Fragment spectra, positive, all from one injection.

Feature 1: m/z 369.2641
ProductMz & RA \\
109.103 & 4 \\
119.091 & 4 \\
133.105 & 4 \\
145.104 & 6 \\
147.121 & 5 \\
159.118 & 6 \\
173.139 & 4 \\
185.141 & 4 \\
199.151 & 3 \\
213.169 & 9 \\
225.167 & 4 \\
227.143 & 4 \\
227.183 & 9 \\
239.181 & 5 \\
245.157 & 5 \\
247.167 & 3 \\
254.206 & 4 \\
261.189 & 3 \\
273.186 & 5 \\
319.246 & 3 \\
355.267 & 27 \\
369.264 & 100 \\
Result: Tentative composition C21H37O5+. Another ion of the same compound would help confirm this. It comes off at 5.5 min.

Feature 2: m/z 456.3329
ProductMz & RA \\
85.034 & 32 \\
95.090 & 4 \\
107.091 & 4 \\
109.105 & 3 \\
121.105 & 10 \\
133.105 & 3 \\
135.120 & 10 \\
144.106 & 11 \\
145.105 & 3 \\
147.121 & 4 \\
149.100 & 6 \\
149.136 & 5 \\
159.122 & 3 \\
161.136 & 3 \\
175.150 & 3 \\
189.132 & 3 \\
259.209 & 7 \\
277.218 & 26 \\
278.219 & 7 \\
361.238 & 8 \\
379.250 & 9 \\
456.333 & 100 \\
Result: Tentative composition C25H46NO6+. It comes off at 5.6 min.

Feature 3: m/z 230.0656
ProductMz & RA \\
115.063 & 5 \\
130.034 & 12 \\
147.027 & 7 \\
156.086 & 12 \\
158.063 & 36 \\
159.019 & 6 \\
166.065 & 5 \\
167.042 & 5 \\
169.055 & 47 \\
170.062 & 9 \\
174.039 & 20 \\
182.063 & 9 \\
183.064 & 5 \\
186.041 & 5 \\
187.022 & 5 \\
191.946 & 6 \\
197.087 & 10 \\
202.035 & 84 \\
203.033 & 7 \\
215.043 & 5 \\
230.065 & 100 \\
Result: Mass differences fit C2H4 to 202.035, CH4S to 182.063. It comes off at 5.6 min.

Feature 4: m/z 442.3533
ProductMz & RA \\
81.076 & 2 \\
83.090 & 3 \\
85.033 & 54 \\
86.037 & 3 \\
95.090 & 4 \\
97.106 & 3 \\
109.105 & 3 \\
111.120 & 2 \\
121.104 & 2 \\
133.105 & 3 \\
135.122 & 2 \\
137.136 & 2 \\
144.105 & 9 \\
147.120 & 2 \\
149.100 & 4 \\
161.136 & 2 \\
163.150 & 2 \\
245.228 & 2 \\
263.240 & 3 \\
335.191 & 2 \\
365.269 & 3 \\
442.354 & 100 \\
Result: Tentative composition C25H48NO5+. It comes off at 5.7 min.

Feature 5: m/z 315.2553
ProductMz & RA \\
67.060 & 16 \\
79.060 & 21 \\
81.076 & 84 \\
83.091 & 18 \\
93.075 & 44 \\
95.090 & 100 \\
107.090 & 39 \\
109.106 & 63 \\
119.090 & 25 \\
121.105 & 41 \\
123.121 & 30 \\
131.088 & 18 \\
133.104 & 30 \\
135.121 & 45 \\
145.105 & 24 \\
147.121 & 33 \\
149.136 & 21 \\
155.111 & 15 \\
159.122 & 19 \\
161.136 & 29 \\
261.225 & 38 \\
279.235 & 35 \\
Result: Likely formula C18H34O4 ([M+H]+, ion C18H35O4+). Much of the strong signal is not assigned to this ion. It comes off at 5.8 min.

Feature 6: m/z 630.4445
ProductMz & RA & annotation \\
59.058 & 3 &  \\
103.080 & 19 &  \\
104.084 & 3 &  \\
117.095 & 7 &  \\
131.074 & 100 &  \\
132.078 & 12 &  \\
175.136 & 8 &  \\
189.116 & 10 & C12H15NO+• \\
233.174 & 4 &  \\
247.154 & 4 &  \\
309.228 & 4 &  \\
419.109 & 3 &  \\
536.236 & 4 &  \\
563.279 & 3 &  \\
563.374 & 70 &  \\
564.385 & 4 &  \\
Result: The ion is C30H64NO12+. A better scan would help confirm this. It comes off at 5.8 min.

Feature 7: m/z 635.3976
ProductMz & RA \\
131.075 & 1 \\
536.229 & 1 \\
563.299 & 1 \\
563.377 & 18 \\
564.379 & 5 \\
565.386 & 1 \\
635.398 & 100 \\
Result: Tentative composition C30H60NaO12+. Another ion of the same compound would help confirm this. It comes off at 5.8 min.

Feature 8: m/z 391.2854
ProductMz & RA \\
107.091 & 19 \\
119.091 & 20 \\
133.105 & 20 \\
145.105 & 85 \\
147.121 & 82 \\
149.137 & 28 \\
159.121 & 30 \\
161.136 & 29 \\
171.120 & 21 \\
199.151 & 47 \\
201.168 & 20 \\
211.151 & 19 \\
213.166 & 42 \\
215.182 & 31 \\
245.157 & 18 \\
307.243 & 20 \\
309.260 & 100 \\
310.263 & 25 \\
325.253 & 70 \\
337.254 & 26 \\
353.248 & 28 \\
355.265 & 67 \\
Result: The ion is C24H39O4+. A better scan would help confirm this. Much of the strong signal is not assigned to this ion. It comes off at 5.9 min.

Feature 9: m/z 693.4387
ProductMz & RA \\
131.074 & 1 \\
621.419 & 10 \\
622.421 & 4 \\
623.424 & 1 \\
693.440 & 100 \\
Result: Tentative composition C33H66NaO13+. It comes off at 6.1 min.

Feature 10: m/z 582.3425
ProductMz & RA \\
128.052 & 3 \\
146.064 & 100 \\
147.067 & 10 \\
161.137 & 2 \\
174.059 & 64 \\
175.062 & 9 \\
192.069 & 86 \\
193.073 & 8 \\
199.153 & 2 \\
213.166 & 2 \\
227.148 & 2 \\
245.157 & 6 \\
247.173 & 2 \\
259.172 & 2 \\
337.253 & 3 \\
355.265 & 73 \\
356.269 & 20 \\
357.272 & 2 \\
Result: Tentative composition C34H48NO7+. A better scan would help confirm this. Much of the strong signal is not assigned to this ion. It comes off at 6.3 min.

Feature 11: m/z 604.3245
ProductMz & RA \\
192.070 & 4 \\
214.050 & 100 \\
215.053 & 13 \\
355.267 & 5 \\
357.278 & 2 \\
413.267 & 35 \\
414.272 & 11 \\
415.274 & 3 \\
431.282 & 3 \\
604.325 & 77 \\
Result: Tentative composition C34H47NNaO7+. Another ion of the same compound would help confirm this. It comes off at 6.3 min.

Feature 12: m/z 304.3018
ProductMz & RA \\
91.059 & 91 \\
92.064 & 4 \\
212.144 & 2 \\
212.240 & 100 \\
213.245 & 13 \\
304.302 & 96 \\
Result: Tentative composition C21H38N+. A better scan would help confirm this. Much of the strong signal is not assigned to this ion. It comes off at 6.4 min.

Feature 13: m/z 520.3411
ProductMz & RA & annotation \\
86.102 & 5 &  \\
104.112 & 24 &  \\
125.004 & 6 &  \\
184.077 & 100 & C12H10NO+ \\
185.079 & 6 &  \\
258.110 & 3 &  \\
337.274 & 3 &  \\
502.329 & 4 &  \\
520.342 & 19 & C26H51NO7P+ (precursor) \\
Result: Likely formula C26H50NO7P ([M+H]+, ion C26H51NO7P+). It comes off at 6.5 min.

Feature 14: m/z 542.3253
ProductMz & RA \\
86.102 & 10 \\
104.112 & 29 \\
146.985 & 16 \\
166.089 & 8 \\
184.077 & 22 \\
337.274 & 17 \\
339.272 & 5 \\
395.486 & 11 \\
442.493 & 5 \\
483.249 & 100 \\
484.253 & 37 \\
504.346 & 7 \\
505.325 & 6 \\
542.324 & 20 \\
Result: Tentative composition C26H50NNaO7P+. A better scan would help confirm this. It comes off at 6.5 min.

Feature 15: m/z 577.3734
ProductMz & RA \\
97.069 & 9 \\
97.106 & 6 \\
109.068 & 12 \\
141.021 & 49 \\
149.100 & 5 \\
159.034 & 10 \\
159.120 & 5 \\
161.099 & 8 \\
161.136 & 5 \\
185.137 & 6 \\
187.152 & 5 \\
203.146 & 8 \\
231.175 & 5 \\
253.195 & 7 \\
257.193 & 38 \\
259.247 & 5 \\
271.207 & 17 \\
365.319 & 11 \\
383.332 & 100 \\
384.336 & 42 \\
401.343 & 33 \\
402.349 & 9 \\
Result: Likely formula C33H52O8 ([M+H]+, ion C33H53O8+). It comes off at 6.5 min.

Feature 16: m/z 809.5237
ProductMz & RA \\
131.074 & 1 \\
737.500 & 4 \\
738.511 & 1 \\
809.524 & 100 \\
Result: Tentative composition C39H78NaO15+. Another ion of the same compound would help confirm this. It comes off at 6.6 min.

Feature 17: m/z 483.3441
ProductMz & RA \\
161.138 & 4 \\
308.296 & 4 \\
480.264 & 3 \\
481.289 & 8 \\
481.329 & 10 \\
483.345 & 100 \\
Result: Tentative composition C26H47N2O6+. It comes off at 6.7 min.

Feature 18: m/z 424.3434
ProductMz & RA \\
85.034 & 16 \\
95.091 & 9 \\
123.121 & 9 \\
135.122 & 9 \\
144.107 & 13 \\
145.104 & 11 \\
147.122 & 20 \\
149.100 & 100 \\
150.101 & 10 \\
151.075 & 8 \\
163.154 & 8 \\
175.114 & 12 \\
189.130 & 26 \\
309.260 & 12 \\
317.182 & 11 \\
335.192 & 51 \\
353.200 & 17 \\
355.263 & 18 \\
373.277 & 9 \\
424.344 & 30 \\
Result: Tentative composition C25H46NO4+. A better scan would help confirm this. Much of the strong signal is not assigned to this ion. It comes off at 6.7 min.

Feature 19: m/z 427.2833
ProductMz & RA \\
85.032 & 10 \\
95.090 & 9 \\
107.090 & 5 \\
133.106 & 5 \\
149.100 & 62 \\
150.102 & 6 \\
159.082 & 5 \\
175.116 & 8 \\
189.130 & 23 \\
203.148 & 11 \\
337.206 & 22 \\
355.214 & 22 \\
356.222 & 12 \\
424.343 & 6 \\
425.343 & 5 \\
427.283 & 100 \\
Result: Tentative composition C25H40NaO4+. Another ion of the same compound would help confirm this. Much of the strong signal is not assigned to this ion. It comes off at 6.8 min.

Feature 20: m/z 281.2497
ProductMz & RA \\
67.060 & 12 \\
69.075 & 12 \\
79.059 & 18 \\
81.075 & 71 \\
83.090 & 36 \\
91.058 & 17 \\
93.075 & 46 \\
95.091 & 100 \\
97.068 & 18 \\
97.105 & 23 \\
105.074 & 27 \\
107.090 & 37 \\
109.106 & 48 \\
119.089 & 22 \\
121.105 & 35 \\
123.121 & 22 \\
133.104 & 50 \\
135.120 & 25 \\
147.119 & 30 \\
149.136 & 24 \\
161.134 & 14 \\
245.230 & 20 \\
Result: The ion is C18H33O2+. Much of the strong signal is not assigned to this ion. It comes off at 6.8 min.

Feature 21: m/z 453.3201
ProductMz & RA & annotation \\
81.076 & 3 &  \\
93.075 & 3 &  \\
115.041 & 14 & C5H7O3+ \\
137.063 & 6 &  \\
175.151 & 3 &  \\
355.225 & 3 &  \\
361.276 & 5 & C23H37O3+ (CH9NaO3 lost) \\
453.320 & 100 & C24H46NaO6+ (precursor) \\
Result: Likely formula C24H46O6 ([M+Na]+, ion C24H46NaO6+). A better scan would help confirm this. It comes off at 6.9 min.

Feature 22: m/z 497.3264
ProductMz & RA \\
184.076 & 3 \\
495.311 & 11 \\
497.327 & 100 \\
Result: Tentative composition C29H46NaO5+. A better scan would help confirm this. It comes off at 7.0 min.

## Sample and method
Instrument: impact
Run type: pooled QC
Method: LC-MS C18 positive ESI, maXis Impact
Keywords: Chagas, fecal, Trypanosoma cruzi
Accession: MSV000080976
